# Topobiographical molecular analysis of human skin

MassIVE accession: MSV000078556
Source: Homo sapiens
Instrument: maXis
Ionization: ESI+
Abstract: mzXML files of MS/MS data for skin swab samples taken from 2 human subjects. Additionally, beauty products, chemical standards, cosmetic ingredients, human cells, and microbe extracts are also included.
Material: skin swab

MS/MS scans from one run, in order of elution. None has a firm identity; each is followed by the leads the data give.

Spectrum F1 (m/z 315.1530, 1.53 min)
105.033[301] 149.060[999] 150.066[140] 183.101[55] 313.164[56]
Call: Ion formula probably C17H24NaO4+. Confidence 0.54.
Peaks: 105.033 = C7H5O+ | 149.060 = C9H9O2+ | 183.101 = C10H15O3+
Candidates for C17H24O4 [M+Na]+, with the chance of each: 2-octanoyloxyethyl benzoate, CCCCCCCC(=O)OCCOC(=O)c1ccccc1: 19% | 2-(2-ethylhexanoyloxy)ethyl benzoate, CCCCC(CC)C(=O)OCCOC(=O)c1ccccc1: 5% | other: 76%

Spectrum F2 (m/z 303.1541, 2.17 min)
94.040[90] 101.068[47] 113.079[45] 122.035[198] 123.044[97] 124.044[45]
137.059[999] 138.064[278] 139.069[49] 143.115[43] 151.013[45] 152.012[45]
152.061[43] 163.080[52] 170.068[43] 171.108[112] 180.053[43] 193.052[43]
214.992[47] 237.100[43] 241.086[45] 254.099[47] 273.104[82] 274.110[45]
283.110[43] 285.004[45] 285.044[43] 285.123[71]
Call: Ion formula probably C13H23N2O6+. This spectrum alone may not be enough to confirm it. Confidence 0.56.
Peaks: 123.044 = C7H7O2+ | 137.059 = C8H9O2+ | 254.099 = C12H16NO5+ (CH7NO lost) | 273.104 = C11H17N2O6+ (C2H6 lost)
Candidates for C13H22N2O6 [M+H]+, with the chance of each: CC(=O)NC(CCCN(O)C(=O)C=C(C)CCO)C(=O)O: 29% | other: 71%

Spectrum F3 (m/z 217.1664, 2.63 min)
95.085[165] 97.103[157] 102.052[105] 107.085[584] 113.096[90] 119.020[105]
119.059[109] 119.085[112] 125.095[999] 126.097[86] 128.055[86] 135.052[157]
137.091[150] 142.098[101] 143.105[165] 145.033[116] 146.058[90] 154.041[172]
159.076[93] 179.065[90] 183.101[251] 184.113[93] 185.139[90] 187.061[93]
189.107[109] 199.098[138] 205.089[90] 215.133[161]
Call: [M+H]+ of C9H20N4O2, probably nonanedihydrazide, NNC(=O)CCCCCCCC(=O)NN. Confidence 0.71.
Peaks: 95.085 = C7H11+ | 113.096 = C7H13O+ | 119.059 = C7H7N2+ (C2H14N2O2 lost) | 185.139 = C8H17N4O+ (CH4O lost)
Candidates for C9H20N4O2 [M+H]+, with the chance of each: nonanedihydrazide, NNC(=O)CCCCCCCC(=O)NN: 71% | other: 29%

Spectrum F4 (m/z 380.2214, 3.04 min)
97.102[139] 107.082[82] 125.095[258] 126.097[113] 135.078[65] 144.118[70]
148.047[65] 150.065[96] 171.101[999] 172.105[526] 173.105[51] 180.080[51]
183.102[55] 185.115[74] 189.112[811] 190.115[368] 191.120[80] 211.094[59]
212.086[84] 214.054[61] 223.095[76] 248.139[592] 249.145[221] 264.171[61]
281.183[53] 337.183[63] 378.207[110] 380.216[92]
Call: Ion formula probably C19H30N3O5+. A better scan would help confirm this. Confidence 0.77.
Peaks: 97.102 = C7H13+ | 107.082 = C3H11N2O2+ | 125.095 = C8H13O+ | 150.065 = C7H8N3O+ | 171.101 = C9H15O3+ | 172.105 = C7H14N3O2+ | 180.080 = C13H10N+ | 183.102 = C10H15O3+ | 185.115 = C10H17O3+ | 189.112 = C9H17O4+ | 223.095 = C12H15O4+ | 264.171 = C14H22N3O2+ | 281.183 = C15H25N2O3+ (C4H5NO2 lost) | 380.216 = C19H30N3O5+ precursor

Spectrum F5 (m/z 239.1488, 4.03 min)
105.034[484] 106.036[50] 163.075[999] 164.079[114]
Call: Ion formula probably C10H23O6+. Possibly formed in the source. Some main peaks are unassigned, so the spectrum may be mixed.

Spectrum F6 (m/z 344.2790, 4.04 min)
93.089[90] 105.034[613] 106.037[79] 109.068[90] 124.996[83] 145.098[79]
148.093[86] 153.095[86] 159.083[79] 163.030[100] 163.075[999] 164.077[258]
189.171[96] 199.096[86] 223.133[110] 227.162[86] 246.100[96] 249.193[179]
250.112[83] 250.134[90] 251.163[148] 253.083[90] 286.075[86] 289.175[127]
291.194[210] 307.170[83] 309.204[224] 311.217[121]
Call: Ion formula probably C19H38NO4+. Confidence 0.66.
Peaks: 105.034 = C7H5O+ | 163.075 = C10H11O2+ | 227.162 = C13H23O3+

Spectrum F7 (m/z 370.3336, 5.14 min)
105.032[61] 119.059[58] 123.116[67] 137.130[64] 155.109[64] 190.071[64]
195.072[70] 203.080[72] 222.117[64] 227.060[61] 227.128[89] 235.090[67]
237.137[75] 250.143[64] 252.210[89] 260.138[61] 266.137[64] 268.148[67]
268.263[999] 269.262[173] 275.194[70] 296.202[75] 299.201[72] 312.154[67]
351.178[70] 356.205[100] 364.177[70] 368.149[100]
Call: Ion formula probably C22H44NO3+. Confidence 0.54.
Peaks: 105.032 = C7H5O+ | 123.116 = C9H15+ | 268.263 = C17H34NO+

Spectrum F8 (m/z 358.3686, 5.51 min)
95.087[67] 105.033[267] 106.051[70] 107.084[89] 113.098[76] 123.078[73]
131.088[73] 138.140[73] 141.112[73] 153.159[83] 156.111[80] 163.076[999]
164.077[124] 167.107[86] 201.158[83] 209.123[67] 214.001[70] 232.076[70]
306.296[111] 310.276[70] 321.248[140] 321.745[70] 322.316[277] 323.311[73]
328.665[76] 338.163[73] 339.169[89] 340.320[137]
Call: Ion formula probably C22H48NO2+. This spectrum alone may not be enough to confirm it.
